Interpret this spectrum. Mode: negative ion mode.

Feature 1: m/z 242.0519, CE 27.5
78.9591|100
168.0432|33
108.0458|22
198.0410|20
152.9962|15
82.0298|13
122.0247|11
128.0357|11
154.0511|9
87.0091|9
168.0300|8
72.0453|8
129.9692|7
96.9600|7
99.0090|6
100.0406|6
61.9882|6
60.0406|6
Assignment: No annotation.

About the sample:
Species named by the depositors: Persicaria chinensis
Mass spectrometer: Q Exactive
Data set: Reference metabolome of Persicaria chinensis, several tissues, redundant spectra removed
